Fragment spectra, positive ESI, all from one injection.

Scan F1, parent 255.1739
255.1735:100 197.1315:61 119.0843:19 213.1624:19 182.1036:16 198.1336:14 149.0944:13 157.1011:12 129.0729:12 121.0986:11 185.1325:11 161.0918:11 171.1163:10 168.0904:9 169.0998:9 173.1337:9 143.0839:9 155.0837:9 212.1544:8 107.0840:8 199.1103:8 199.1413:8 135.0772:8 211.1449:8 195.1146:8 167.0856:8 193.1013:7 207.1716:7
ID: Ion formula probably C18H23O+. Retention 3.7 min.
Annotated peaks: m/z 107.0840 C8H11+ | m/z 119.0843 C9H11+ | m/z 143.0839 C11H11+ | m/z 149.0944 C10H13O+ | m/z 155.0837 C12H11+ | m/z 157.1011 C12H13+ loss of C6H10O | m/z 167.0856 C13H11+ loss of C5H12O | m/z 169.0998 C13H13+ loss of C5H10O | m/z 171.1163 C13H15+ loss of C5H8O | m/z 173.1337 C13H17+ loss of C5H6O | m/z 185.1325 C14H17+ loss of C4H6O | m/z 193.1013 C15H13+ loss of C3H10O | m/z 195.1146 C15H15+ loss of C3H8O | m/z 197.1315 C15H17+ loss of C3H6O | m/z 199.1103 C14H15O+ loss of C4H8 | m/z 213.1624 C16H21+ loss of C2H2O | m/z 255.1735 precursor

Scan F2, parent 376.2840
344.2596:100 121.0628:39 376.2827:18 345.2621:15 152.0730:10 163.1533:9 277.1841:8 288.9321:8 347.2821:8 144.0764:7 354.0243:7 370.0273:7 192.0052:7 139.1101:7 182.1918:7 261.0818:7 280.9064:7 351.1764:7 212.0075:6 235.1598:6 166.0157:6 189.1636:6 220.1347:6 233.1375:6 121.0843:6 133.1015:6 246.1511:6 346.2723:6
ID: Ion formula probably C23H38NO3+. Retention 5.2 min.
Annotated peaks: m/z 121.0843 C5H13O3+ | m/z 133.1015 C10H13+ | m/z 139.1101 C9H15O+ | m/z 182.1918 C12H24N+ | m/z 189.1636 C14H21+ | m/z 220.1347 C13H18NO2+ | m/z 246.1511 C15H20NO2+ | m/z 344.2596 C22H34NO2+ loss of CH4O | m/z 346.2723 C22H36NO2+ loss of CH2O | m/z 376.2827 precursor
Chance of each structure for C23H37NO3 [M+H]+: N-[2-(4-hydroxyphenyl)ethyl]-14-methoxytetradec-9-enamide, COCCCCC=CCCCCCCCC(=O)NCCc1ccc(O)cc1, p=0.14 | none of these, p=0.86

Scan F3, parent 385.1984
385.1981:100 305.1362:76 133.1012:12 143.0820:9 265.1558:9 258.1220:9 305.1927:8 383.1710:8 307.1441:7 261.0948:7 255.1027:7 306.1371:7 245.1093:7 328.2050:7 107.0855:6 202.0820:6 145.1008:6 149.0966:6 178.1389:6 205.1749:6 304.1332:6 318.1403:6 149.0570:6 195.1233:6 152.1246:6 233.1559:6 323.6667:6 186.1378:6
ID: Ion formula probably C21H30NaO5+. Retention 3.2 min.
Annotated peaks: m/z 107.0855 C8H11+ | m/z 133.1012 C10H13+ | m/z 145.1008 C11H13+ | m/z 149.0570 C7H10NaO2+ | m/z 149.0966 C10H13O+ | m/z 195.1233 C8H19O5+ | m/z 233.1559 C15H21O2+ | m/z 385.1981 precursor
Chance of each structure for C21H30O5 [M+Na]+: 18-hydroxycorticosterone, CC12CCC(=O)C=C1CCC1C2C(O)CC2(CO)C(C(=O)CO)CCC12, p=0.25 | none of these, p=0.75

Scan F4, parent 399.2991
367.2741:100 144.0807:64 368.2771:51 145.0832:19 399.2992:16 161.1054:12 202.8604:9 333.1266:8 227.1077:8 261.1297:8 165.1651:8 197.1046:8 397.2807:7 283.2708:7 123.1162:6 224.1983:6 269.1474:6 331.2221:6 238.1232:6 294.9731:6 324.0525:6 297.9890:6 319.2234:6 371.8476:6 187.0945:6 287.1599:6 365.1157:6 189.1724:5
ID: Ion formula probably C25H39N2O2+. Retention 6.6 min.
Annotated peaks: m/z 123.1162 C9H15+ | m/z 144.0807 C10H10N+ | m/z 161.1054 C10H13N2+ | m/z 165.1651 C12H21+ | m/z 224.1983 C14H26NO+ | m/z 227.1077 C15H15O2+ | m/z 367.2741 C24H35N2O+ loss of CH4O | m/z 399.2992 precursor
Chance of each structure for C25H38N2O2 [M+H]+: Hermitamide B, CCCCCCCC(CC=CCCC(=O)NCCc1c[nH]c2ccccc12)OC, p=0.38 | N-(3-ethylindol-1-yl)-7-methoxytetradec-4-enamide, CCCCCCCC(CC=CCCC(=O)Nn1cc(CC)c2ccccc21)OC, p=0.09 | none of these, p=0.53

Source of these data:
Organism or sample type: Cyanobacteria
MS platform: maXis
Preparation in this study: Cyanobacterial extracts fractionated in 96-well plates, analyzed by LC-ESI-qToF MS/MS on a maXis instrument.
Method: LC-ESI-qToF MS/MS, maXis
Dataset: Cyanobacteria
